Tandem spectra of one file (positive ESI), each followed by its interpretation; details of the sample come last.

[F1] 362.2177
345.189:100[C17H29O7+ (loss of NH3)] 344.293:35 99.034:19 113.067:14 97.116:14 157.024:10 101.082:10 343.380:9 111.095:9 302.155:8 327.161:8 115.046:7 123.163:7 232.188:6 215.048:6 139.090:6 141.091:5[C8H13O2+] 109.072:5 243.291:5 260.206:4 304.290:4 318.289:3 285.174:3 231.187:3 299.266:3 316.127:3 264.193:3 346.160:3
Annotation: Likely formula C17H28O7 ([M+NH4]+, ion C17H32NO7+). This scan alone may not settle the call. (p = 0.75). Retention 9.8 min.

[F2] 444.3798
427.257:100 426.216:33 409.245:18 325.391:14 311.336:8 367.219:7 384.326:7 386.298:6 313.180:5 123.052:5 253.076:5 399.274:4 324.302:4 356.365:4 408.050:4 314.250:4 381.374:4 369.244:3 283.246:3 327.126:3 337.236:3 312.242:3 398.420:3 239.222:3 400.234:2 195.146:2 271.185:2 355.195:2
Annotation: Best ion formula, uncertain: C24H50N3O4+. This scan alone may not settle the call. Much of the strong signal is not assigned to this ion. Retention 9.9 min.

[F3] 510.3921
104.107:100[C5H14NO+] 510.393:63[C26H57NO6P+ precursor] 184.074:20[C5H15NO4P+] 125.000:4 492.383:1
Annotation: Likely the lipid LPC O-18:0 (C26H56NO6P, [M+H]+). (p = 0.75). Retention 10.0 min.

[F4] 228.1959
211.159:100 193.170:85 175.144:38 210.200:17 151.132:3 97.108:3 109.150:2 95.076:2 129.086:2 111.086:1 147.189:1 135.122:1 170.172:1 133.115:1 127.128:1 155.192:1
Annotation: Best ion formula, uncertain: C13H26NO2+. This scan alone may not settle the call. Much of the strong signal is not assigned to this ion. Retention 10.4 min.

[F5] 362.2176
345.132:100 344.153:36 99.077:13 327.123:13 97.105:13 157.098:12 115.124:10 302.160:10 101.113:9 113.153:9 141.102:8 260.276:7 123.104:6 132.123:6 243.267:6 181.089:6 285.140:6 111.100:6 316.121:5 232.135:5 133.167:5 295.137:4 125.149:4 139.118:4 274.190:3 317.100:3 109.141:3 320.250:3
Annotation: Ion formula C17H32NO7+; adduct and structure open. This scan alone may not settle the call. Retention 10.4 min.

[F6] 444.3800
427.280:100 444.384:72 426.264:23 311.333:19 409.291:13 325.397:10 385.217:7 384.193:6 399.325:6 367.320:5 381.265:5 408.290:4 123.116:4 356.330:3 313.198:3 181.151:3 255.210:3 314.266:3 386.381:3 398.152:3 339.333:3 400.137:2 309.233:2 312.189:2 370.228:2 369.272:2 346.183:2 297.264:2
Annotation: Reads as siloxane background ion. This scan alone may not settle the call. (p = 0.93). Retention 10.4 min.

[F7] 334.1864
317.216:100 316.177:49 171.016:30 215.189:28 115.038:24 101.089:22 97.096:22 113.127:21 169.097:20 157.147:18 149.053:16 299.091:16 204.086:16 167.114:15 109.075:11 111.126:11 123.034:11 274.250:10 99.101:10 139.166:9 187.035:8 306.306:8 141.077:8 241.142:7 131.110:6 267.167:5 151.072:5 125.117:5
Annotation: Losses from the precursor: H2O to 316.177. By mass alone: 141.077 C5H9N4O+. Formula: undetermined. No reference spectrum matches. Retention 10.5 min.

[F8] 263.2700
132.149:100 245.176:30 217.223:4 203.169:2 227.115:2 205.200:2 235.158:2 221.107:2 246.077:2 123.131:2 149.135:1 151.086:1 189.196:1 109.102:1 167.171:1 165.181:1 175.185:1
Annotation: Best ion formula, uncertain: C14H35N2O2+. This scan alone may not settle the call. Much of the strong signal is not assigned to this ion. Retention 10.5 min.

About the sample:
MS platform: LTQ Velos ETD
Preparation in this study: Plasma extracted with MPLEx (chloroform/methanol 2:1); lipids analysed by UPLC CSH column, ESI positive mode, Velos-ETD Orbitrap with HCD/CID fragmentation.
Run type: pooled QC
Method: LC-MS/MS lipidomics, positive mode
Dataset: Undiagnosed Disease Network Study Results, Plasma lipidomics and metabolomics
